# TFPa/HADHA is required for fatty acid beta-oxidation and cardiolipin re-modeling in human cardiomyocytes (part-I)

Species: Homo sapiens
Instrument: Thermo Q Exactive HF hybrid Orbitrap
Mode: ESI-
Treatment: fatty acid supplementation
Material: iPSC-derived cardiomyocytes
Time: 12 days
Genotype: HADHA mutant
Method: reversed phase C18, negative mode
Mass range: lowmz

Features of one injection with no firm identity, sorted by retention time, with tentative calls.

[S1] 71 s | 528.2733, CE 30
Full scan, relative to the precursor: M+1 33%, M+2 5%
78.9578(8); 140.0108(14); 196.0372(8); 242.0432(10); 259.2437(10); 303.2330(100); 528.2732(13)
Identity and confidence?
C26H43NO8P-; most likely C26H44NO8P as [M-H]-. No structure assigned. Likely class: Glycerophospholipids.
Peak assignments: 140.0108 = C2H7NO4P-; 196.0372 = C5H11NO5P-; 242.0432 = C6H13NO7P-; 259.2437 = C19H31-; 303.2330 = C20H31O2-; 528.2732 = C26H43NO8P- (precursor)
Structure candidates for C26H44NO8P [M-H]-, most likely first: CCCCCC=CCC=CCC=CCC=CCCCC(=O)OC(COC=O)COP(=O)(O)OCCN (in silico) 12%; CCCCCC=CCC=CCC=CCC=CCCCC(=O)OCC(COP(=O)(O)OCCN)OC=O (in silico) 6%; none of these 82%

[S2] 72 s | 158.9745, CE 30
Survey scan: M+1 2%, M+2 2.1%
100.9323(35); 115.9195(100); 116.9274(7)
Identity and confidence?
Reads as inorganic or metal-containing ion.

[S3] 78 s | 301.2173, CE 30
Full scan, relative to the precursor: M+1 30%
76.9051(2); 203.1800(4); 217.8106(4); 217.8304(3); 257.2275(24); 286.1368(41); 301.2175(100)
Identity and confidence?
The ion is C20H29O2-. This scan alone may not settle the call.

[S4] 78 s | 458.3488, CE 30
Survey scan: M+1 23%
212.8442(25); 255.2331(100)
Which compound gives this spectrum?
Best ion formula, uncertain: C25H48NO6-.
Peak assignments: 255.2331 = C16H31O2-

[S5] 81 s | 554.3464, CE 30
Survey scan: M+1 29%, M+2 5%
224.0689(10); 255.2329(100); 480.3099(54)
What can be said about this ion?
Probably LPC 16:0, C24H50NO7P, as [M+CH3COO]-.
Peak assignments: 224.0689 = C7H15NO5P-; 255.2329 = C16H31O2-; 480.3099 = C23H47NO7P- loss of C3H6O2

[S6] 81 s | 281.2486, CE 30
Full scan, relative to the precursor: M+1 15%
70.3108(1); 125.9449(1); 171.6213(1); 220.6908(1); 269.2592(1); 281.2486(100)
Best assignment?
Best ion formula, uncertain: C18H33O2-. May be an in-source fragment.

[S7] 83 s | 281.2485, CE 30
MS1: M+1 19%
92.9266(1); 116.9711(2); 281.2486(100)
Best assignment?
Reads as inorganic or metal-containing ion. This scan alone may not settle the call.

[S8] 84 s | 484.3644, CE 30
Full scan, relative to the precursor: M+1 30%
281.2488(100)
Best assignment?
Best ion formula, uncertain: C27H50NO6-.
Peak assignments: 281.2488 = C18H33O2-

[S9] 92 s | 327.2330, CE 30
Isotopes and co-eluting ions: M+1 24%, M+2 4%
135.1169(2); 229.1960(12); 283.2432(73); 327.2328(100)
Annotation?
Tentatively the lipid FA 22:6 (C22H32O2, [M-H]-).
Peak assignments: 229.1960 = C17H25- loss of C5H6O2; 283.2432 = C21H31- loss of CO2; 327.2328 = C22H31O2- (precursor)

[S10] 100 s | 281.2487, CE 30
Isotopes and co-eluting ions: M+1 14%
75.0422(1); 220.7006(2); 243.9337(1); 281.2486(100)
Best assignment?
Best ion formula, uncertain: C18H33O2-. May be an in-source fragment.

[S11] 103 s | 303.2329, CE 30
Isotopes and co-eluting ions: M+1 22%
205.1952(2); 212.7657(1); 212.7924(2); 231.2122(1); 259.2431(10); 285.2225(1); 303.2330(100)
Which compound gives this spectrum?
C20H31O2-; most likely C20H32O2 as [M-H]-. No structure assigned. Likely class: Fatty Acyls.
Peak assignments: 205.1952 = C15H25- loss of C5H6O2; 231.2122 = C17H27- loss of C3H4O2; 259.2431 = C19H31- loss of CO2; 285.2225 = C20H29O- loss of H2O; 303.2330 = C20H31O2- (precursor)

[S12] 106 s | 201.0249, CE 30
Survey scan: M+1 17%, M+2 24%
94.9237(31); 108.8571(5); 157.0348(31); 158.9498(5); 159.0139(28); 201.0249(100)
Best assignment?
Losses from the precursor: C2H2O to 159.0139, CO2 to 157.0348.

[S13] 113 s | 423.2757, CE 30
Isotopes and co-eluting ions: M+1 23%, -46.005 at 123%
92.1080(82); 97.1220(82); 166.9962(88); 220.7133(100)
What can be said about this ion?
The ion is C24H39O6-. This scan alone may not settle the call. Much of the strong signal is not assigned to this ion.

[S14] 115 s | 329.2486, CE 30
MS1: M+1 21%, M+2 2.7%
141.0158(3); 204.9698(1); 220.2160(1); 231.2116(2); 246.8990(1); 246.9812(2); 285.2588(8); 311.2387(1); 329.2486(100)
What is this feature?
C22H33O2-; most likely C22H34O2 as [M-H]-. No structure assigned. Likely class: Fatty Acyls.
Peak assignments: 231.2116 = C17H27- loss of C5H6O2; 285.2588 = C21H33- loss of CO2; 311.2387 = C22H31O- loss of H2O; 329.2486 = C22H33O2- (precursor)

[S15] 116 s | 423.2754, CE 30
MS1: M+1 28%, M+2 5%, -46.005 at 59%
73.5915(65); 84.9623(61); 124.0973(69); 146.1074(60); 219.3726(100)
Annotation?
Best ion formula, uncertain: C24H39O6-. Much of the strong signal is not assigned to this ion.

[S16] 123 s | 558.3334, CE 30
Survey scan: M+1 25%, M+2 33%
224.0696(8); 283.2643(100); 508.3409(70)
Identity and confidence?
Probably LPC 18:0, C26H54NO7P, as [M+Cl]-.
Peak assignments: 283.2643 = C18H35O2-

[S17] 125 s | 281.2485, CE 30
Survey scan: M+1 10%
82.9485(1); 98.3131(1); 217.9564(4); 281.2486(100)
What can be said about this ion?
The ion is C18H33O2-. This scan alone may not settle the call.

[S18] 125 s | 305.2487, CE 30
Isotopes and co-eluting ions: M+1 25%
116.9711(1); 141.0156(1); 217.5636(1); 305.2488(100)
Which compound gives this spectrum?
The ion is C20H33O2-. This scan alone may not settle the call.

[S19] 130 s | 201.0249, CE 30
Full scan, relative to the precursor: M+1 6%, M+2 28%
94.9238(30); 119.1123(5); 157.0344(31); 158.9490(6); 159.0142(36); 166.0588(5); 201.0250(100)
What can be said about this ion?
Losses from the precursor: C2H2O to 159.0142, CO2 to 157.0344.

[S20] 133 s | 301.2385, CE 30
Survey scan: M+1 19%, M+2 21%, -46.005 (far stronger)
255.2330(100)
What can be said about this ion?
The ion is C17H33O4-. Likely class: Fatty Acyls. This scan alone may not settle the call.
Peak assignments: 255.2330 = C16H31O2- loss of CH2O2

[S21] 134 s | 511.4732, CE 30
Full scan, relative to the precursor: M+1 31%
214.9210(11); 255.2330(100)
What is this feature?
Best ion formula, uncertain: C32H63O4-.
Peak assignments: 255.2330 = C16H31O2-

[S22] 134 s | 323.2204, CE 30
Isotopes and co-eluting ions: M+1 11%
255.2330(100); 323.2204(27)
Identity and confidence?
C17H32NaO4-; most likely C17H34O4 as [M+Na-2H]-. No structure assigned. Another ion of the same compound would help confirm this.
Peak assignments: 255.2330 = C16H31O2- loss of CHNaO2; 323.2204 = C17H32NaO4- (precursor)

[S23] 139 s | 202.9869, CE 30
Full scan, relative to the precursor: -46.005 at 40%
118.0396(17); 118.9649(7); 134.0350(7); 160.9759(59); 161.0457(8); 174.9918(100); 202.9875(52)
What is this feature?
Formula candidates: C6H4ClN2O4- 0.13. Losses from the precursor: CO to 174.9918, C2H2O to 160.9759.

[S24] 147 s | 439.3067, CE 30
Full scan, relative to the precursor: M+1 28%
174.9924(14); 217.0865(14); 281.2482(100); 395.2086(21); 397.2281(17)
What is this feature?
The ion is C25H43O6-. This scan alone may not settle the call.
Peak assignments: 217.0865 = C13H13O3-; 281.2482 = C18H33O2-

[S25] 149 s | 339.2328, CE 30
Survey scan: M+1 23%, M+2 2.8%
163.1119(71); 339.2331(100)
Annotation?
Tentatively 2,2`-Methylenebis(6-tert-butyl-p-cresol), Cc1cc(Cc2cc(C)cc(C(C)(C)C)c2O)c(O)c(C(C)(C)C)c1 or a related isomer (C23H32O2, [M-H]-). Likely class: Benzene and substituted derivatives. This scan alone may not settle the call.
Peak assignments: 163.1119 = C11H15O-; 339.2331 = C23H31O2- (precursor)
Structure candidates for C23H32O2 [M-H]-, most likely first: 2,2`-Methylenebis(6-tert-butyl-p-cresol), Cc1cc(Cc2cc(C)cc(C(C)(C)C)c2O)c(O)c(C(C)(C)C)c1 37%; none of these 63%

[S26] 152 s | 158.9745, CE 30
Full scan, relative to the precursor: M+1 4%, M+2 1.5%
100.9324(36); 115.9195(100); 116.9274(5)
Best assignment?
Reads as inorganic or metal-containing ion.

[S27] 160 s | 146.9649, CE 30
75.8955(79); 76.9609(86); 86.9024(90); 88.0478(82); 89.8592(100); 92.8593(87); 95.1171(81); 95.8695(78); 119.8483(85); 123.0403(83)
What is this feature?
Reads as inorganic or metal-containing ion.

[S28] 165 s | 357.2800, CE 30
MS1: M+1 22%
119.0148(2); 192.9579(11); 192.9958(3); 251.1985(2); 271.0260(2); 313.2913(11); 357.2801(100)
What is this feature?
Best ion formula, uncertain: C24H37O2-. This scan alone may not settle the call.

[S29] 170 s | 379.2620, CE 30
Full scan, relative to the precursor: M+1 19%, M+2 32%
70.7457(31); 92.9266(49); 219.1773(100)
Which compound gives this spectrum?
Best ion formula, uncertain: C24H36NaO2-. Another ion of the same compound would help confirm this.

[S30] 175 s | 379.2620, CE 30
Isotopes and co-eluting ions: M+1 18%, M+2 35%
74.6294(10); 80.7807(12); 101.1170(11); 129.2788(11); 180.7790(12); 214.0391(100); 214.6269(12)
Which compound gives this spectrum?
Best ion formula, uncertain: C24H36NaO2-. Another ion of the same compound would help confirm this. Much of the strong signal is not assigned to this ion.
